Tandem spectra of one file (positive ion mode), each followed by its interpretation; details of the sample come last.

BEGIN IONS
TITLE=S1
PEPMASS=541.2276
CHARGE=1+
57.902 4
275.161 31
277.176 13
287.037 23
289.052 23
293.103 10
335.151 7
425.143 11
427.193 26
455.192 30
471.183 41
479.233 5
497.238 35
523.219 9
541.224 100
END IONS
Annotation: C24H38NaO12+; most likely C24H38O12 as [M+Na]+. No structure assigned. This scan alone may not settle the call. Confidence 0.83. Observed at 5.0 min.
Peak assignments: 275.161: C15H24NaO3+; 287.037: C9H12NaO9+; 289.052: C9H14NaO9+; 293.103: C15H17O6+; 425.143: C18H26NaO10+; 427.193: C19H32NaO9+; 455.192: C22H31O10+; 471.183: C20H32NaO11+; 541.224: precursor

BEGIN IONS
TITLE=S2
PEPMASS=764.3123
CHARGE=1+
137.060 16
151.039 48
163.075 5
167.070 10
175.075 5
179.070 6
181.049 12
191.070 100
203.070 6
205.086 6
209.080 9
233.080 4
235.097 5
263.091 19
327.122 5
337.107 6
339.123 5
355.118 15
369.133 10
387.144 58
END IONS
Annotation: Tentatively COc1cc(C2OC(c3cc(OC)c(OC(CO)C(O)c4ccc(OC5OC(CO)C(O)C(O)C5O)c(OC)c4)c(OC)c3)C3COCC23)ccc1O or a related isomer (C37H46O16, [M+NH4]+). Class: Lignan glycosides. Confidence 0.52. Observed at 5.0 min.
Peak assignments: 137.060: C8H9O2+; 151.039: C8H7O3+; 163.075: C10H11O2+; 167.070: C9H11O3+; 175.075: C11H11O2+; 179.070: C10H11O3+; 181.049: C9H9O4+; 191.070: C11H11O3+; 203.070: C12H11O3+; 205.086: C12H13O3+; 209.080: C11H13O4+; 233.080: C13H13O4+; 235.097: C13H15O4+; 263.091: C14H15O5+; 327.122: C19H19O5+; 337.107: C20H17O5+; 339.123: C20H19O5+; 355.118: C20H19O6+; 369.133: C21H21O6+; 387.144: C21H23O7+

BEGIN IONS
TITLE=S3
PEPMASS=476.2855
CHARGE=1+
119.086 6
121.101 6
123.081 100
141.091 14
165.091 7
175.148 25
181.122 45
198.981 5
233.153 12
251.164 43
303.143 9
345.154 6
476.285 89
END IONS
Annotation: C23H42NO9+; most likely C23H38O9 as [M+NH4]+. No structure assigned. This scan alone may not settle the call. Confidence 0.88. Observed at 5.0 min.
Peak assignments: 119.086: C9H11+; 121.101: C9H13+; 123.081: C8H11O+; 141.091: C8H13O2+; 165.091: C10H13O2+; 175.148: C13H19+; 181.122: C11H17O2+; 233.153: C15H21O2+; 251.164: C15H23O3+; 303.143: C14H23O7+; 345.154: C16H25O8+; 476.285: precursor

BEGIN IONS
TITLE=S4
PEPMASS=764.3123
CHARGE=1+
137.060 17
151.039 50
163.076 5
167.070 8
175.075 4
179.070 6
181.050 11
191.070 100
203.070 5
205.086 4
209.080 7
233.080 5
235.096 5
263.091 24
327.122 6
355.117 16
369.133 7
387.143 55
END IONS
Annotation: Tentatively COc1cc(C2OC(c3cc(OC)c(OC(CO)C(O)c4ccc(OC5OC(CO)C(O)C(O)C5O)c(OC)c4)c(OC)c3)C3COCC23)ccc1O or a related isomer (C37H46O16, [M+NH4]+). Class: Lignan glycosides. Confidence 0.52. Observed at 5.0 min.
Peak assignments: 137.060: C8H9O2+; 151.039: C8H7O3+; 163.076: C10H11O2+; 167.070: C9H11O3+; 175.075: C11H11O2+; 179.070: C10H11O3+; 181.050: C9H9O4+; 191.070: C11H11O3+; 203.070: C12H11O3+; 205.086: C12H13O3+; 209.080: C11H13O4+; 233.080: C13H13O4+; 235.096: C13H15O4+; 263.091: C14H15O5+; 327.122: C19H19O5+; 355.117: C20H19O6+; 369.133: C21H21O6+; 387.143: C21H23O7+

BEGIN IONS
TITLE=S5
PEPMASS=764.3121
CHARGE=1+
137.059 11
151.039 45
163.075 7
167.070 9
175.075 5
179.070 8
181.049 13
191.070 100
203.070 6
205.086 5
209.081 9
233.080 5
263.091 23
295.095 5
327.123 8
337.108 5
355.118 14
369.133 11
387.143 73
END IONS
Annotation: Tentatively COc1cc(C2OC(c3cc(OC)c(OC(CO)C(O)c4ccc(OC5OC(CO)C(O)C(O)C5O)c(OC)c4)c(OC)c3)C3COCC23)ccc1O or a related isomer (C37H46O16, [M+NH4]+). Class: Lignan glycosides. Confidence 0.52. Observed at 5.0 min.
Peak assignments: 137.059: C8H9O2+; 151.039: C8H7O3+; 163.075: C10H11O2+; 167.070: C9H11O3+; 175.075: C11H11O2+; 179.070: C10H11O3+; 181.049: C9H9O4+; 191.070: C11H11O3+; 203.070: C12H11O3+; 205.086: C12H13O3+; 209.081: C11H13O4+; 233.080: C13H13O4+; 263.091: C14H15O5+; 327.123: C19H19O5+; 337.108: C20H17O5+; 355.118: C20H19O6+; 369.133: C21H21O6+; 387.143: C21H23O7+

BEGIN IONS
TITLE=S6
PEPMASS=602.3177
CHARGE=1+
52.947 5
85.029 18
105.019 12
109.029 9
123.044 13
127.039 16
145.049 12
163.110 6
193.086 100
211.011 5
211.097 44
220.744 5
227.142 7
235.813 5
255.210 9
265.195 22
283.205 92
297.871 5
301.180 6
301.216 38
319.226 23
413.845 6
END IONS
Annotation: Ion formula probably C29H48NO12+. Confidence 0.74. Observed at 4.9 min.
Peak assignments: 85.029: C4H5O2+; 105.019: C3H5O4+; 109.029: C6H5O2+; 123.044: C7H7O2+; 127.039: C6H7O3+; 145.049: C6H9O4+; 193.086: C11H13O3+; 211.097: C11H15O4+; 255.210: C19H27+; 265.195: C20H25+; 283.205: C20H27O+; 301.180: C19H25O3+; 301.216: C20H29O2+; 319.226: C20H31O3+

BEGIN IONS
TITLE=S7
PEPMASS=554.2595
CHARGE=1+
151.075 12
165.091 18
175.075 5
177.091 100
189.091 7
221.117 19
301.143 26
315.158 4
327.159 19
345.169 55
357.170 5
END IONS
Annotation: Likely COc1ccc(C2Oc3c(OC)cc(CCCO)cc3C2COC2OC(CO)C(O)C(O)C2O)cc1OC or a close isomer (C27H36O11, [M+NH4]+). Confidence 0.88. Observed at 5.1 min.
Peak assignments: 151.075: C9H11O2+; 165.091: C10H13O2+; 175.075: C11H11O2+; 177.091: C11H13O2+; 189.091: C12H13O2+; 221.117: C13H17O3+; 301.143: C18H21O4+; 315.158: C19H23O4+; 327.159: C20H23O4+; 345.169: C20H25O5+; 357.170: C21H25O5+
Structure candidates for C27H36O11 [M+NH4]+, most likely first: COc1ccc(C2Oc3c(OC)cc(CCCO)cc3C2COC2OC(CO)C(O)C(O)C2O)cc1OC 38%; other 62%

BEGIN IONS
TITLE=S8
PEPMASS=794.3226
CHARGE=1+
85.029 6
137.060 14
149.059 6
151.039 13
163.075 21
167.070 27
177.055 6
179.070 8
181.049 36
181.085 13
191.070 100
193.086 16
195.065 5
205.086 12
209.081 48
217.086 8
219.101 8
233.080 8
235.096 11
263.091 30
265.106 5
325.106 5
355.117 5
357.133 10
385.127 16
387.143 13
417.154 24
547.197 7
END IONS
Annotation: Tentatively COc1cc(C(O)C(CO)Oc2c(OC)cc(C3OC(c4cc(OC)c(O)c(OC)c4)C4COCC34)cc2OC)ccc1OC1OC(CO)C(O)C(O)C1O or a related isomer (C38H48O17, [M+NH4]+). Class: Lignan glycosides. Confidence 0.51. Observed at 5.0 min.
Peak assignments: 85.029: C4H5O2+; 137.060: C8H9O2+; 149.059: C9H9O2+; 151.039: C8H7O3+; 163.075: C10H11O2+; 167.070: C9H11O3+; 177.055: C10H9O3+; 179.070: C10H11O3+; 181.049: C9H9O4+; 181.085: C10H13O3+; 191.070: C11H11O3+; 193.086: C11H13O3+; 195.065: C10H11O4+; 205.086: C12H13O3+; 209.081: C11H13O4+; 217.086: C13H13O3+; 219.101: C13H15O3+; 233.080: C13H13O4+; 235.096: C13H15O4+; 263.091: C14H15O5+; 265.106: C14H17O5+; 325.106: C19H17O5+; 355.117: C20H19O6+; 357.133: C20H21O6+; 385.127: C21H21O7+; 387.143: C21H23O7+; 417.154: C22H25O8+

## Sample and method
Source: Helianthus tuberosus
Acquired on: Orbitrap Fusion
This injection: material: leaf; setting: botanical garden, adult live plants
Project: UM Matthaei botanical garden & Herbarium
